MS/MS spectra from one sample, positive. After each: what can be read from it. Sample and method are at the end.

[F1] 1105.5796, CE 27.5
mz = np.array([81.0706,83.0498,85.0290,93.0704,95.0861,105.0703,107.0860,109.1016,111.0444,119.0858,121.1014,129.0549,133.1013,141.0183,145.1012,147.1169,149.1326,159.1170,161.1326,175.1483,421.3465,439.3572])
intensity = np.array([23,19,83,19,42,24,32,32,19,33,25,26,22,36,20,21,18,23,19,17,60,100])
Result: [M+H]+ of C54H88O23; a weak lead is CC1OC(OC2C(OC3C(OC4CCC5(C)C(CCC6(C)C5CC=C5C7CC(C)(CO)CC(OC8OC(C)C(O)C(O)C8O)C7(C)CCC56C)C4(C)CO)OC(C(=O)O)C(O)C3O)OC(CO)C(O)C2O)C(O)C(O)C1O or something close to it. Class: Prenol lipids. Estimated probability 0.52.
Annotated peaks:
81.0706 C6H9+
83.0498 C5H7O+
85.0290 C4H5O2+
93.0704 C7H9+
95.0861 C7H11+
105.0703 C8H9+
107.0860 C8H11+
109.1016 C8H13+
111.0444 C6H7O2+
119.0858 C9H11+
121.1014 C9H13+
129.0549 C6H9O3+
133.1013 C10H13+
141.0183 C6H5O4+
145.1012 C11H13+
147.1169 C11H15+
149.1326 C11H17+
159.1170 C12H15+
161.1326 C12H17+
175.1483 C13H19+
421.3465 C30H45O+
439.3572 C30H47O2+

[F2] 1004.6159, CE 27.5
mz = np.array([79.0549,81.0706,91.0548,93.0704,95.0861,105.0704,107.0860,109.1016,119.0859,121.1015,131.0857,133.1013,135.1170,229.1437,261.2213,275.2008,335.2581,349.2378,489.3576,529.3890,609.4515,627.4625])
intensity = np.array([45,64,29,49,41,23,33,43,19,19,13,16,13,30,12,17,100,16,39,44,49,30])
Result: Low-mass fragments fit 135.1170 C10H15+, 133.1013 C10H13+, 131.0857 C10H11+, 121.1015 C9H13+, 119.0859 C9H11+, 109.1016 C8H13+, 107.0860 C8H11+, 105.0704 C8H9+, 95.0861 C7H11+, 93.0704 C7H9+, 91.0548 C7H7+, 81.0706 C6H9+, 79.0549 C6H7+. No confident formula. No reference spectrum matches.

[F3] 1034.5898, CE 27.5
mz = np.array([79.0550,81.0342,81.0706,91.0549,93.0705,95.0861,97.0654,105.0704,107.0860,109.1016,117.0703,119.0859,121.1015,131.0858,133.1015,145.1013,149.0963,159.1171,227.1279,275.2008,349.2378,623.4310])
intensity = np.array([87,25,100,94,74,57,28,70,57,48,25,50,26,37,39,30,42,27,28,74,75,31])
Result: Low-mass fragments fit 159.1171 C12H15+, 149.0963 C10H13O+, 145.1013 C11H13+, 133.1015 C10H13+, 131.0858 C10H11+, 121.1015 C9H13+, 119.0859 C9H11+, 117.0703 C9H9+, 109.1016 C8H13+, 107.0860 C8H11+, 105.0704 C8H9+, 97.0654 C6H9O+, 95.0861 C7H11+, 93.0705 C7H9+, 91.0549 C7H7+, 81.0342 C5H5O+. No confident formula. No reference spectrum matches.

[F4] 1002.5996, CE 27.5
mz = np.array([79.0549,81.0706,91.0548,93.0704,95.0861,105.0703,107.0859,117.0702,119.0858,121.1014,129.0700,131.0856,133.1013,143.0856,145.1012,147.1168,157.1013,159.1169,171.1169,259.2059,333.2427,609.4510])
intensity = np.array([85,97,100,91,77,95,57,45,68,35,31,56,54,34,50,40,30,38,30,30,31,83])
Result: Best ion formula, uncertain: C51H88NO18+. Estimated probability 0.63.
Annotated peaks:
79.0549 C6H7+
81.0706 C6H9+
91.0548 C7H7+
93.0704 C7H9+
95.0861 C7H11+
105.0703 C8H9+
107.0859 C8H11+
117.0702 C9H9+
119.0858 C9H11+
121.1014 C9H13+
129.0700 C10H9+
131.0856 C10H11+
133.1013 C10H13+
143.0856 C11H11+
145.1012 C11H13+
147.1168 C11H15+
157.1013 C12H13+
159.1169 C12H15+
171.1169 C13H15+
259.2059 C18H27O+
333.2427 C21H33O3+
609.4510 C39H61O5+

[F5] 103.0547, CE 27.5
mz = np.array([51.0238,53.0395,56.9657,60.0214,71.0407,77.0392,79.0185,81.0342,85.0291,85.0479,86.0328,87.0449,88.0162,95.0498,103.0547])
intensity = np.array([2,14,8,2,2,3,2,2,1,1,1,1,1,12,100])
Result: Best ion formula, uncertain: C8H7+. This spectrum alone may not be enough to confirm it.

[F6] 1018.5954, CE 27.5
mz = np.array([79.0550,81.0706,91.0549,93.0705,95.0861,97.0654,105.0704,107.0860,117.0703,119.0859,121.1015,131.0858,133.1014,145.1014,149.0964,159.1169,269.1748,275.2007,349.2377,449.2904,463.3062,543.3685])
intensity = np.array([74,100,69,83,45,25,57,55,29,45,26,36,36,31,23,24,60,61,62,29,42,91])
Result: Best ion formula, uncertain: C51H88NO19+. Estimated probability 0.56.
Annotated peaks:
79.0550 C6H7+
81.0706 C6H9+
91.0549 C7H7+
93.0705 C7H9+
95.0861 C7H11+
97.0654 C6H9O+
105.0704 C8H9+
107.0860 C8H11+
117.0703 C9H9+
119.0859 C9H11+
121.1015 C9H13+
131.0858 C10H11+
133.1014 C10H13+
145.1014 C11H13+
149.0964 C10H13O+
159.1169 C12H15+
269.1748 C15H25O4+
275.2007 C18H27O2+
349.2377 C21H33O4+
449.2904 C26H41O6+
463.3062 C27H43O6+

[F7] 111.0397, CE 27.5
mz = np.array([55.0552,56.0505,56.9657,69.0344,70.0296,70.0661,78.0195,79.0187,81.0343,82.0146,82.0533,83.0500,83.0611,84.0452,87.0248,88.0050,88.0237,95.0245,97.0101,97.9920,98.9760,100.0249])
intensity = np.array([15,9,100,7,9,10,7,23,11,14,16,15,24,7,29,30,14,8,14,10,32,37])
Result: No confident formula. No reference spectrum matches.

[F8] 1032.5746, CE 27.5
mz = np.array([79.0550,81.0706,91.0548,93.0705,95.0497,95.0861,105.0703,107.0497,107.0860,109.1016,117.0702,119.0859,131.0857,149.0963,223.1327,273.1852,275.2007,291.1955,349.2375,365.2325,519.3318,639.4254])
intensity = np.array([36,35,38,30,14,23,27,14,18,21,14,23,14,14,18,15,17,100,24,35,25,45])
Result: Best ion formula, uncertain: C51H86NO20+. Estimated probability 0.88.
Annotated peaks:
79.0550 C6H7+
81.0706 C6H9+
91.0548 C7H7+
93.0705 C7H9+
95.0497 C6H7O+
95.0861 C7H11+
105.0703 C8H9+
107.0497 C7H7O+
107.0860 C8H11+
109.1016 C8H13+
117.0702 C9H9+
119.0859 C9H11+
131.0857 C10H11+
149.0963 C10H13O+
223.1327 C13H19O3+
273.1852 C18H25O2+
275.2007 C18H27O2+
291.1955 C18H27O3+
349.2375 C21H33O4+
365.2325 C21H33O5+
519.3318 C30H47O7+
639.4254 C39H59O7+

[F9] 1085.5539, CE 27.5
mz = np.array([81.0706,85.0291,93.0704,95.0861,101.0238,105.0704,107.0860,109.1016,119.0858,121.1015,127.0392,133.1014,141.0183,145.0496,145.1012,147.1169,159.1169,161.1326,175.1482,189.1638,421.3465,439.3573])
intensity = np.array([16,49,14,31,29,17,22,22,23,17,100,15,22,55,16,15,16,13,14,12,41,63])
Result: Likely formula C54H84O22 ([M+H]+, ion C54H85O22+). Estimated probability 0.70.
Annotated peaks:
81.0706 C6H9+
85.0291 C4H5O2+
93.0704 C7H9+
95.0861 C7H11+
101.0238 C4H5O3+
105.0704 C8H9+
107.0860 C8H11+
109.1016 C8H13+
119.0858 C9H11+
121.1015 C9H13+
127.0392 C6H7O3+
133.1014 C10H13+
141.0183 C6H5O4+
145.0496 C6H9O4+
145.1012 C11H13+
147.1169 C11H15+
159.1169 C12H15+
161.1326 C12H17+
175.1482 C13H19+
189.1638 C14H21+
421.3465 C30H45O+
439.3573 C30H47O2+

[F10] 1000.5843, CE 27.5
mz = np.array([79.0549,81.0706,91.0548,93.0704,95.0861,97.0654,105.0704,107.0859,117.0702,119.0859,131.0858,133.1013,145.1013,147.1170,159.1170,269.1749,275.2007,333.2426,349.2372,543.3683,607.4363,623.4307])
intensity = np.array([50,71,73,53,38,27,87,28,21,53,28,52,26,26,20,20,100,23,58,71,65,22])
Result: Best ion formula, uncertain: C51H86NO18+. Estimated probability 0.59.
Annotated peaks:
79.0549 C6H7+
81.0706 C6H9+
91.0548 C7H7+
93.0704 C7H9+
95.0861 C7H11+
97.0654 C6H9O+
105.0704 C8H9+
107.0859 C8H11+
117.0702 C9H9+
119.0859 C9H11+
131.0858 C10H11+
133.1013 C10H13+
145.1013 C11H13+
147.1170 C11H15+
159.1170 C12H15+
269.1749 C15H25O4+
275.2007 C18H27O2+
333.2426 C21H33O3+
349.2372 C21H33O4+
607.4363 C39H59O5+
623.4307 C39H59O6+

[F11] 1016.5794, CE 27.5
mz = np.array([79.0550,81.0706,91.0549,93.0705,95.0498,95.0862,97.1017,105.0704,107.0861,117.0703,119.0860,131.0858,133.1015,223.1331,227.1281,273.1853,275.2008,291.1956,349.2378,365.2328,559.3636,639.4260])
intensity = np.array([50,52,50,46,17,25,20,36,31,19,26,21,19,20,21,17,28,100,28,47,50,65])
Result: Best ion formula, uncertain: C51H86NO19+. Estimated probability 0.56.
Annotated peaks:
79.0550 C6H7+
81.0706 C6H9+
91.0549 C7H7+
93.0705 C7H9+
95.0498 C6H7O+
95.0862 C7H11+
97.1017 C7H13+
105.0704 C8H9+
107.0861 C8H11+
117.0703 C9H9+
119.0860 C9H11+
131.0858 C10H11+
133.1015 C10H13+
223.1331 C13H19O3+
227.1281 C12H19O4+
273.1853 C18H25O2+
275.2008 C18H27O2+
291.1956 C18H27O3+
349.2378 C21H33O4+
365.2328 C21H33O5+
559.3636 C33H51O7+
639.4260 C39H59O7+

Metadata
Organism listed for the study: Robinia pseudoacacia
Mass spectrometer: Q Exactive
Dataset: Reference metabolome of Robinia pseudoacacia, several tissues, redundant spectra removed
